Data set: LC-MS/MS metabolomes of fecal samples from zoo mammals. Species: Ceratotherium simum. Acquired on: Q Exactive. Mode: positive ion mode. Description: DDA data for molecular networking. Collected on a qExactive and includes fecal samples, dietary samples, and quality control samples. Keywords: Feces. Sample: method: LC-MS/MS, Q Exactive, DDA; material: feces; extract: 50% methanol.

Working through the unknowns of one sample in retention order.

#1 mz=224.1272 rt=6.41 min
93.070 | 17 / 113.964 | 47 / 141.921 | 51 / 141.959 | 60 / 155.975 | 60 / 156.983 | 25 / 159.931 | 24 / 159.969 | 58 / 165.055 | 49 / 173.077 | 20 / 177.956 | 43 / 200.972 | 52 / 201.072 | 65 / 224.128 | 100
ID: Best ion formula, uncertain: C12H18NO3+. This spectrum alone may not be enough to confirm it. Much of the strong signal is not assigned to this ion.

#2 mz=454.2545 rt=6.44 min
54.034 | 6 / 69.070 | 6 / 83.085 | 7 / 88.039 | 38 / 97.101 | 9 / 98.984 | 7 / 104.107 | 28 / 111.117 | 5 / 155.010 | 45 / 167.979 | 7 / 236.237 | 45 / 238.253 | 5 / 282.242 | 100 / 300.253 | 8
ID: Tentatively the lipid LPS O-14:1 (C20H40NO8P, [M+H]+). Estimated probability 0.80.
Peaks:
54.034 C3H4N+
69.070 C5H9+
83.085 C6H11+
88.039 C3H6NO2+
97.101 C7H13+
98.984 H4O4P+
104.107 C5H14NO+
111.117 C8H15+
155.010 C3H8O5P+
236.237 C16H30N+
238.253 C16H32N+
282.242 C17H32NO2+
300.253 C17H34NO3+

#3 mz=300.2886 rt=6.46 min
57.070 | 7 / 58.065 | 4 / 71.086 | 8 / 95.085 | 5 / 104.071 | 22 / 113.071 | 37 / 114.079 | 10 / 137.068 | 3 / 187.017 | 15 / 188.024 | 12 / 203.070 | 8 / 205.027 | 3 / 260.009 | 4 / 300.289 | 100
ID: Best ion formula, uncertain: C18H38NO2+.

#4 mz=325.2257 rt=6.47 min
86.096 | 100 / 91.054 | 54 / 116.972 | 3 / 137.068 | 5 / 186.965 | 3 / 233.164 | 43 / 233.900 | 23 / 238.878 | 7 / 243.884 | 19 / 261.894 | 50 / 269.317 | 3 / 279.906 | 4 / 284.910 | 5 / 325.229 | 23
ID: Likely Denatonium, CC[N+](CC)(CC(=O)Nc1c(C)cccc1C)Cc1ccccc1 (C21H29N2O, [M]+). Class: Carboxylic acids and derivatives. Estimated probability 0.89.
Peaks:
86.096 C5H12N+
91.054 C7H7+ benzyl/tropylium
233.164 C14H21N2O+ (loss of C7H8)
325.229 precursor
Chance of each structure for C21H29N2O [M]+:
Denatonium, CC[N+](CC)(CC(=O)Nc1c(C)cccc1C)Cc1ccccc1 (89%)
none of these (11%)

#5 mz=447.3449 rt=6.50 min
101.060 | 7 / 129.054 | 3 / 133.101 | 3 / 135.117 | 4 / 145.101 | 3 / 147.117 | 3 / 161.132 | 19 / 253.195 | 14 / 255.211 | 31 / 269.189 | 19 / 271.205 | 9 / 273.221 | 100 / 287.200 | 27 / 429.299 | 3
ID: Best ion formula, uncertain: C28H47O4+. Estimated probability 0.51.
Peaks:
101.060 C5H9O2+
161.132 C12H17+
255.211 C19H27+
271.205 C19H27O+
273.221 C19H29O+
287.200 C19H27O2+

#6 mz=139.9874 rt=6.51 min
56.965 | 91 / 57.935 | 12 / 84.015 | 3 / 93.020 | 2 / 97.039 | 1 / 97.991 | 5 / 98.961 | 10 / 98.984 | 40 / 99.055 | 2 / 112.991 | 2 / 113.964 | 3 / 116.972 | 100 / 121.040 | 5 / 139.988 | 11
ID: Reads as inorganic or metal-containing ion. Estimated probability 0.80.

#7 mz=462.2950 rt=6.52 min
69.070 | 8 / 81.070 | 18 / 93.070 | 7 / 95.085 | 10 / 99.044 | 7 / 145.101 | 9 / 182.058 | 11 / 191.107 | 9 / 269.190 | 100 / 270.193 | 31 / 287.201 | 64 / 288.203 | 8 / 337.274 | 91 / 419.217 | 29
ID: Best ion formula, uncertain: C25H40N3O5+. Estimated probability 0.59.
Peaks:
69.070 C5H9+
81.070 C6H9+
93.070 C7H9+
95.085 C7H11+
99.044 C5H7O2+
145.101 C11H13+
182.058 C9H10O4+•
191.107 C12H15O2+
269.190 C19H25O+
287.201 C19H27O2+
337.274 C21H37O3+
Chance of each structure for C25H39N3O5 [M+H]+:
CCC(C)C(N=[N+]=[N-])C(=O)OC1CCC2C3CC(=O)C4CC(O)C(O)CC4(C)C3CCC12C (20%)
none of these (80%)

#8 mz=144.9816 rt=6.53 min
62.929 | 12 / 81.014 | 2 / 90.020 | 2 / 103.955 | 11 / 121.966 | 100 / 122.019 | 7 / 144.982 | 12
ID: Reads as inorganic or metal-containing ion. Estimated probability 0.80.

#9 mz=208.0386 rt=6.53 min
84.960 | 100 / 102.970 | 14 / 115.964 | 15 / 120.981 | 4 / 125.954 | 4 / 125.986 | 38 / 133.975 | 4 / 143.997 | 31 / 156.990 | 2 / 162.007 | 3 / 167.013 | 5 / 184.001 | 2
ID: Likely calcium adduct ion: CaC7H10N3O2+. Estimated probability 0.80.

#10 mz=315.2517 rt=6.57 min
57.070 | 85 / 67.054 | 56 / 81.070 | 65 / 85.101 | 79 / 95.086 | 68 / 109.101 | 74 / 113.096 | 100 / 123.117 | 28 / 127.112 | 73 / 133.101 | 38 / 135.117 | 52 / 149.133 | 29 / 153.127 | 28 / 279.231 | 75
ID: Tentatively the lipid FA 18:1;O2 (C18H34O4, [M+H]+). Estimated probability 0.67.
Peaks:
57.070 C4H9+
67.054 C5H7+
81.070 C6H9+
85.101 C6H13+
95.086 C7H11+
109.101 C8H13+
113.096 C7H13O+
123.117 C9H15+
127.112 C8H15O+
133.101 C10H13+
135.117 C10H15+
149.133 C11H17+
153.127 C10H17O+
279.231 C18H31O2+ (loss of 2 H2O)

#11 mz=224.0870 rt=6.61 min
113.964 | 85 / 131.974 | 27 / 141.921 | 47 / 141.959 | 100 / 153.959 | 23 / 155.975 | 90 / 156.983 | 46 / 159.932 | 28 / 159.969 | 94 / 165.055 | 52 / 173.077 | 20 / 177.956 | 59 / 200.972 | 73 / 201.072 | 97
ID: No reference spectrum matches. No confident formula.

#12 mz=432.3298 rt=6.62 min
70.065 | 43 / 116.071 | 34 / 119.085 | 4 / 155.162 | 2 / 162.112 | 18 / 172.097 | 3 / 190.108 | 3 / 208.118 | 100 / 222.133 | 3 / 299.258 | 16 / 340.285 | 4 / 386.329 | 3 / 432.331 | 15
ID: Best ion formula, uncertain: C23H46NO6+. Estimated probability 0.57.
Peaks:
70.065 C4H8N+
116.071 C5H10NO2+
162.112 C7H16NO3+
208.118 C8H18NO5+
299.258 C18H35O3+
432.331 precursor

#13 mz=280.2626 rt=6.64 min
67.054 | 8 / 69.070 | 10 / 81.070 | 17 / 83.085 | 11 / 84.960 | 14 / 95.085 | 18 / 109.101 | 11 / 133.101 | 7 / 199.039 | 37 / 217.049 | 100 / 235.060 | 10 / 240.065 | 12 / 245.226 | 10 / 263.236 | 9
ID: Best ion formula, uncertain: C18H34NO+. This ion alone may not settle the call. Much of the strong signal is not assigned to this ion.

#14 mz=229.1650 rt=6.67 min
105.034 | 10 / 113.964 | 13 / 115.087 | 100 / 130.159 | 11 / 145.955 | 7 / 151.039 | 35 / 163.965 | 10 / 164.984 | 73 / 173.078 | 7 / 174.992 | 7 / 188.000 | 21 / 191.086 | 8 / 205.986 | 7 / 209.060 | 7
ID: Best ion formula, uncertain: C10H21N4O2+.

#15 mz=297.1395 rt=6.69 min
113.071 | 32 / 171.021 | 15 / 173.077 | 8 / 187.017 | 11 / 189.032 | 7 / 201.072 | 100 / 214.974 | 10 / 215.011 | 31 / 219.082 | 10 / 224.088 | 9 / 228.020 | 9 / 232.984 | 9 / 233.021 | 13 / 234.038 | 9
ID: Reads as metal adduct ion. Estimated probability 0.58.

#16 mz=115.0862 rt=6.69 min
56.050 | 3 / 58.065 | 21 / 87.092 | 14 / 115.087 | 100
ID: Likely formula C5H10N2O ([M+H]+, ion C5H11N2O+). Estimated probability 0.90.
Peaks:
56.050 C3H6N+ (loss of C2H5NO)
58.065 C3H8N+ (loss of C2H3NO)
87.092 C4H11N2+ (loss of CO)
115.087 precursor
Chance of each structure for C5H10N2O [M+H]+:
1,3-Dimethyl-2-imidazolidinone, CN1CCN(C)C1=O (34%)
1-methylpiperazin-2-one, CN1CCNCC1=O (7%)
none of these (59%)

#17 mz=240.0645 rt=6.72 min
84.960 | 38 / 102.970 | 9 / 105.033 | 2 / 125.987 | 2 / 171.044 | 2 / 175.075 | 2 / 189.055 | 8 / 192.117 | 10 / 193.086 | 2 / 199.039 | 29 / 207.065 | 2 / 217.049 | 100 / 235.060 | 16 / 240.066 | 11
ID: Likely calcium adduct ion: CaC8H14N3O3+. Estimated probability 0.84.

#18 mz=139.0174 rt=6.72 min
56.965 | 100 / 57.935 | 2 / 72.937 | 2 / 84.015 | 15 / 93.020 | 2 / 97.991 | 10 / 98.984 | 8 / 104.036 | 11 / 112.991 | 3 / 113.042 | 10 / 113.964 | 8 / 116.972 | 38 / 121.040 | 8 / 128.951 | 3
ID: Likely calcium adduct ion: CaC4H7N2O+. Estimated probability 0.92.

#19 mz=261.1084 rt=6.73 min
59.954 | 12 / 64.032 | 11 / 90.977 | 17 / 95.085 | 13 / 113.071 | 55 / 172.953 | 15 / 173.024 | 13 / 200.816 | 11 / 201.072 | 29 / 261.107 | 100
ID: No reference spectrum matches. No confident formula. Low-mass fragments fit 113.071 C5H9N2O+, 95.085 C7H11+.

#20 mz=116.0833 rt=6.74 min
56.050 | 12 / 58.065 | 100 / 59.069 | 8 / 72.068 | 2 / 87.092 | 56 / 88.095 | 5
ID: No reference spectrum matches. No confident formula. Low-mass fragments fit 58.065 C3H8N+, 56.050 C3H6N+.

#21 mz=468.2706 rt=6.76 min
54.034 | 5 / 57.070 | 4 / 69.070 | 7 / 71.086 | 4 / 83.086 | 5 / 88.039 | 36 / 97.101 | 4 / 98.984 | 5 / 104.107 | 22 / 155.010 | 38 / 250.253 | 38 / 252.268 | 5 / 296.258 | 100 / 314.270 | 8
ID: Tentatively the lipid LPS O-15:1 (C21H42NO8P, [M+H]+). Estimated probability 0.91.
Peaks:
54.034 C3H4N+
69.070 C5H9+
71.086 C5H11+
83.086 C6H11+
88.039 C3H6NO2+
97.101 C7H13+
98.984 H4O4P+
104.107 C5H14NO+
155.010 C3H8O5P+
250.253 C17H32N+
252.268 C17H34N+
296.258 C18H34NO2+

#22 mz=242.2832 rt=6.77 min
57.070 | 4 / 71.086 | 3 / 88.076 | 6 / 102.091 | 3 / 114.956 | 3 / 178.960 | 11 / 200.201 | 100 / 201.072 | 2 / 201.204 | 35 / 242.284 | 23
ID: Composition C16H36N+; not identified further. A better scan would help confirm this. Much of the strong signal is not assigned to this ion.

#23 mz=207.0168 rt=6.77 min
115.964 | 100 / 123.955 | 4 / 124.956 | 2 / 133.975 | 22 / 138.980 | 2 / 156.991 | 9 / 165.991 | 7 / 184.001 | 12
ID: Reads as inorganic or metal-containing ion. Estimated probability 0.80.

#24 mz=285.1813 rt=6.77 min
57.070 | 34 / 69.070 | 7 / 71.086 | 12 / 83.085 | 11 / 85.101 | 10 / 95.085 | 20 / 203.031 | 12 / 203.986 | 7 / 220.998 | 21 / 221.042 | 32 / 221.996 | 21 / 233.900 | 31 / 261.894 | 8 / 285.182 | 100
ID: Composition C17H26NaO2+; not identified further. This ion alone may not settle the call.

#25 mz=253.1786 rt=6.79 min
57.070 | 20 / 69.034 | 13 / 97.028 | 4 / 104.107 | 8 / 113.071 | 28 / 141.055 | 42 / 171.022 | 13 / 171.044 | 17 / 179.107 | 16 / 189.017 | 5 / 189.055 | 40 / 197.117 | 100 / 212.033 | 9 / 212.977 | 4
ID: Likely formula C15H24O3 ([M+H]+, ion C15H25O3+). Estimated probability 0.83.
Peaks:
57.070 C4H9+
69.034 C4H5O+
97.028 C5H5O2+
141.055 C7H9O3+
179.107 C11H15O2+ (loss of C4H10O)
197.117 C11H17O3+ (loss of C4H8)

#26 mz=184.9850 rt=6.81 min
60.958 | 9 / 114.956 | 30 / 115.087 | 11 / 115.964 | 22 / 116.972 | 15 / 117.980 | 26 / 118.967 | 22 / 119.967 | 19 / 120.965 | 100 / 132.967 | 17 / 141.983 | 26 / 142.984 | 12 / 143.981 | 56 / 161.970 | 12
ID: Reads as inorganic or metal-containing ion. Estimated probability 0.80.

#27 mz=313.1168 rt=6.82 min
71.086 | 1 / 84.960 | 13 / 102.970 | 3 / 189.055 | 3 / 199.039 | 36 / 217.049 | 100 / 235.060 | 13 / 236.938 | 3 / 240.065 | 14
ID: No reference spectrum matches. Formula candidates: C17H17N2O4+ (score 0.84, explains 69%). Top candidate: [M+H]+ of C17H16N2O4. Assuming C17H17N2O4+: main product ions: 240.065 C14H10NO3+, 217.049 C12H9O4+, 199.039 C12H7O3+.

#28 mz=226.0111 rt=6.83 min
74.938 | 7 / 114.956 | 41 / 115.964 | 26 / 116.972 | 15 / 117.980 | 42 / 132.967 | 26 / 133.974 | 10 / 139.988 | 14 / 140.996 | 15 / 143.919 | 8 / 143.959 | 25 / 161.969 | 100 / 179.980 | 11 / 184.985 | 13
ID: Reads as inorganic or metal-containing ion. Estimated probability 0.80.

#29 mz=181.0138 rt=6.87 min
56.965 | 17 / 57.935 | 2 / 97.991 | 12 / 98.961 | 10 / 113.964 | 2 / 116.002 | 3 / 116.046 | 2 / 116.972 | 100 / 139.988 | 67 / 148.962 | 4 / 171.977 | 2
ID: Reads as inorganic or metal-containing ion. Estimated probability 0.80.
